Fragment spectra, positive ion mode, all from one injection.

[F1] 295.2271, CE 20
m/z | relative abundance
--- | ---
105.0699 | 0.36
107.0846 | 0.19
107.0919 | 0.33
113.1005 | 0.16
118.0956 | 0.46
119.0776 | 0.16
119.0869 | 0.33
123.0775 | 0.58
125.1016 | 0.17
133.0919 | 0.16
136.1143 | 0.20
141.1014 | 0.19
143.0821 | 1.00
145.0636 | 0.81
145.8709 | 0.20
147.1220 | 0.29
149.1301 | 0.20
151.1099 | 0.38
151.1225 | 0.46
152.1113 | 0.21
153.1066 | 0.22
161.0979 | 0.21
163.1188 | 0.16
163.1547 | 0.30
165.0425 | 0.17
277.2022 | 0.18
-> Ion formula probably C18H31O3+. This scan alone may not settle the call. Some main peaks are unassigned, so the spectrum may be mixed. RT = 43 s

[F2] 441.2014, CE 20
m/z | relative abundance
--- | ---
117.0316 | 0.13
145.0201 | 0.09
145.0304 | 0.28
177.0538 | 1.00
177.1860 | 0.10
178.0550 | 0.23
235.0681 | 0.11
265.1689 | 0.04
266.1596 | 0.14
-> Assigned ions: 265.1689 C18H21N2+, 177.0538 C10H9O3+. [M+H]+ of C24H28N2O6, probably Diferuloyl putrescine, COc1cc(C=CC(=O)NCCCCNC(=O)C=Cc2ccc(O)c(OC)c2)ccc1O. Class: Cinnamic acids and derivatives. RT = 23 s.
Possible structures for C24H28N2O6 [M+H]+ (probability): 89% Diferuloyl putrescine, COc1cc(C=CC(=O)NCCCCNC(=O)C=Cc2ccc(O)c(OC)c2)ccc1O | 11% not listed

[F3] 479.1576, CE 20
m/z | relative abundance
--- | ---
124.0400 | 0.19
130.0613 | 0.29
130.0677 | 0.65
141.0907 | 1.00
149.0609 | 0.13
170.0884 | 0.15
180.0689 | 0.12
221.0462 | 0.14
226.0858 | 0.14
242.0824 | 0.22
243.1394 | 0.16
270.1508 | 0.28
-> [M+K]+ of C24H28N2O6, probably Diferuloyl putrescine, COc1cc(C=CC(=O)NCCCCNC(=O)C=Cc2ccc(O)c(OC)c2)ccc1O. Class: Cinnamic acids and derivatives. This ion alone may not settle the call. RT = 19 s

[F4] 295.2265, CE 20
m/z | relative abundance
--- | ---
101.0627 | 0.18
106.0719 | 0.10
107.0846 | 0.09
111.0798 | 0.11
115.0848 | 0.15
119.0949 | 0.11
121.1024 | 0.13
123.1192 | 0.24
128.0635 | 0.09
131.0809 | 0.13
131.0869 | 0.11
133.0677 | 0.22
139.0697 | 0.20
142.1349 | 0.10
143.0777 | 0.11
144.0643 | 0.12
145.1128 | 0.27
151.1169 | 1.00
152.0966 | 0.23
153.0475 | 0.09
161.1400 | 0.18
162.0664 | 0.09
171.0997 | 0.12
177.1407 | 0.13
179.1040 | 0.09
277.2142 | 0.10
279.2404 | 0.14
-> Fragment formulas: 111.0798 C7H11O+, 107.0846 C8H11+. Ion formula probably C18H31O3+. Some main peaks are unassigned, so the spectrum may be mixed. RT = 44 s

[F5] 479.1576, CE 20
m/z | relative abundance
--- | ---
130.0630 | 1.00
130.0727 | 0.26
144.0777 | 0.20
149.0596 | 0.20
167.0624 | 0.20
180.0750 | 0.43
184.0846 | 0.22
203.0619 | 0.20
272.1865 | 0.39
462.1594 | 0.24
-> [M+K]+ of C24H28N2O6, probably Diferuloyl putrescine, COc1cc(C=CC(=O)NCCCCNC(=O)C=Cc2ccc(O)c(OC)c2)ccc1O. Class: Cinnamic acids and derivatives. This ion alone may not settle the call. RT = 18 s

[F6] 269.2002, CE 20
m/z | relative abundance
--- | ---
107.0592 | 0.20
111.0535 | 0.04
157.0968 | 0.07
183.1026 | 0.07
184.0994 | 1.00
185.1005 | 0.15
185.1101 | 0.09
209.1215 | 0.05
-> [M+H]+ of C18H24N2: 6PPD, CC(C)CC(C)Nc1ccc(Nc2ccccc2)cc1. Class: Organonitrogen compounds. This scan alone may not settle the call. RT = 38 s.
Possible structures for C18H24N2 [M+H]+ (probability): 93% 6PPD, CC(C)CC(C)Nc1ccc(Nc2ccccc2)cc1 | 7% not listed

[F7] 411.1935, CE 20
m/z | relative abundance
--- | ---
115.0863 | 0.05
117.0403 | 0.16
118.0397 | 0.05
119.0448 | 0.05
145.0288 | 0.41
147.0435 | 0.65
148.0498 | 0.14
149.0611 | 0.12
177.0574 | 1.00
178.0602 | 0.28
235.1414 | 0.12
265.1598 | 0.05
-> [M+H]+ of C23H26N2O5; best candidate, uncertain: COc1cc(C=CC(=O)NCCCCNC(=O)C=Cc2ccc(O)cc2)ccc1O. Class: Cinnamic acids and derivatives. RT = 21 s.
Possible structures for C23H26N2O5 [M+H]+ (probability): 65% COc1cc(C=CC(=O)NCCCCNC(=O)C=Cc2ccc(O)cc2)ccc1O | 7% Coumaroyl feruloylputrescine, COc1cc(C=CC(=O)N(CCCCN)C(=O)C=Cc2ccc(O)cc2)ccc1O | 28% not listed

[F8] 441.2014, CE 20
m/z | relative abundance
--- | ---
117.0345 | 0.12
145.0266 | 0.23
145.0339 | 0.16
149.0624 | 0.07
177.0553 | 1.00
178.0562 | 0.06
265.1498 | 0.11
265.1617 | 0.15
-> [M+H]+ of C24H28N2O6, probably Diferuloyl putrescine, COc1cc(C=CC(=O)NCCCCNC(=O)C=Cc2ccc(O)c(OC)c2)ccc1O. Class: Cinnamic acids and derivatives. This scan alone may not settle the call. RT = 23 s.
Possible structures for C24H28N2O6 [M+H]+ (probability): 78% Diferuloyl putrescine, COc1cc(C=CC(=O)NCCCCNC(=O)C=Cc2ccc(O)c(OC)c2)ccc1O | 22% not listed

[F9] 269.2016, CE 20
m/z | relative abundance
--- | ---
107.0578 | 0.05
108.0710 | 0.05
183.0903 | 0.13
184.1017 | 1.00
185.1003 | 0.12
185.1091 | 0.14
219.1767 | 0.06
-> The ion is C18H25N2+. This scan alone may not settle the call. Some main peaks are unassigned, so the spectrum may be mixed. RT = 37 s

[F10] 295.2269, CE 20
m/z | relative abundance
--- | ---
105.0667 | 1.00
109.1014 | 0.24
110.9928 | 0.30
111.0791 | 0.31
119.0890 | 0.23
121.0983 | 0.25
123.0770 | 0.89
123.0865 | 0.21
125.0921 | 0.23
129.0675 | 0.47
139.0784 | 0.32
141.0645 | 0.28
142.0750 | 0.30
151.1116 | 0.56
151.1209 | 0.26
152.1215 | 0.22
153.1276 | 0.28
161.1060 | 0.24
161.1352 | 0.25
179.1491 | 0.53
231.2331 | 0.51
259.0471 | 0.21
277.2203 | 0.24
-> Assigned ions: 153.1276 C10H17O+, 151.1116 C10H15O+, 109.1014 C8H13+. Ion formula probably C18H31O3+. Some main peaks are unassigned, so the spectrum may be mixed. RT = 43 s

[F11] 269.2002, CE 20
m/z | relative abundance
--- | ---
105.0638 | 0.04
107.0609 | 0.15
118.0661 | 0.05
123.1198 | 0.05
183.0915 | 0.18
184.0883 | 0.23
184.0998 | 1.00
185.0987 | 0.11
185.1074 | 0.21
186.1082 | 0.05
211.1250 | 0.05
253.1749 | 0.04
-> [M+H]+ of C18H24N2, probably 6PPD, CC(C)CC(C)Nc1ccc(Nc2ccccc2)cc1. Class: Organonitrogen compounds. RT = 38 s.
Possible structures for C18H24N2 [M+H]+ (probability): 74% 6PPD, CC(C)CC(C)Nc1ccc(Nc2ccccc2)cc1 | 4% 4-N-hexan-2-yl-1-N-phenylbenzene-1,4-diamine, CCCCC(C)Nc1ccc(Nc2ccccc2)cc1 | 22% not listed

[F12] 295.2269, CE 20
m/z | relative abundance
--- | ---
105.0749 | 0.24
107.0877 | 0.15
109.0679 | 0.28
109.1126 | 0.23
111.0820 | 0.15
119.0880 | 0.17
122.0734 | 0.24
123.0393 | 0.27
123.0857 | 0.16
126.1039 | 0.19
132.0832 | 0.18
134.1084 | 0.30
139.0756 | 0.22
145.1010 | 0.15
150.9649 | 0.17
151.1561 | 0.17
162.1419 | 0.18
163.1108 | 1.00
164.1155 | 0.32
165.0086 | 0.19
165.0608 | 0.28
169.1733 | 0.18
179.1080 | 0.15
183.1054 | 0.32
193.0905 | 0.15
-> Ion formula probably C18H31O3+. Some main peaks are unassigned, so the spectrum may be mixed. RT = 43 s

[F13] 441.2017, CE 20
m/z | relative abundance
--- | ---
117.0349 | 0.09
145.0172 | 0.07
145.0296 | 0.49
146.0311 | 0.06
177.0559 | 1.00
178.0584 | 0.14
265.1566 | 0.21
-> The ion is C24H29N2O6+. This scan alone may not settle the call. RT = 20 s

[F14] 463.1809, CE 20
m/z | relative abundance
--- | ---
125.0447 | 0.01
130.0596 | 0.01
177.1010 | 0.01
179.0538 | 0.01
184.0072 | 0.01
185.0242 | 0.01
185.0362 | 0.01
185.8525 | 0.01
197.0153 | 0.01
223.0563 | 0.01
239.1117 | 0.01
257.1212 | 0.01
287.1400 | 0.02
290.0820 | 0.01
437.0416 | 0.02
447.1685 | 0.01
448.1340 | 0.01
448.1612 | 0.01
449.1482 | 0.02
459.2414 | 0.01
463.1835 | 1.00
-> The ion is C24H28N2NaO6+. Class: Cinnamic acids and derivatives. This ion alone may not settle the call. RT = 16 s

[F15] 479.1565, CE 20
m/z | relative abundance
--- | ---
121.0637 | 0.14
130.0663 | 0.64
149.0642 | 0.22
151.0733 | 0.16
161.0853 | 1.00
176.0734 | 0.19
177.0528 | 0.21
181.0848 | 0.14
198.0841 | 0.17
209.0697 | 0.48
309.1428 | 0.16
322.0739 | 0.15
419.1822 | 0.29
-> Ion formula probably C24H28KN2O6+. This ion alone may not settle the call. RT = 16 s

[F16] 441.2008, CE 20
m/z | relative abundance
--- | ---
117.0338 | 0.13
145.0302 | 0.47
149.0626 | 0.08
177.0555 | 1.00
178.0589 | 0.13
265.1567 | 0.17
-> [M+H]+ of C24H28N2O6, probably Diferuloyl putrescine, COc1cc(C=CC(=O)NCCCCNC(=O)C=Cc2ccc(O)c(OC)c2)ccc1O. Class: Cinnamic acids and derivatives. RT = 22 s.
Possible structures for C24H28N2O6 [M+H]+ (probability): 85% Diferuloyl putrescine, COc1cc(C=CC(=O)NCCCCNC(=O)C=Cc2ccc(O)c(OC)c2)ccc1O | 15% not listed

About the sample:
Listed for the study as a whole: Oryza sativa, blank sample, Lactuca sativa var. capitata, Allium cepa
MS platform: Waters Xevo G2 Q-Tof
Sample metadata: tissue: seed; organism: Zea mays subsp. Mays
Study: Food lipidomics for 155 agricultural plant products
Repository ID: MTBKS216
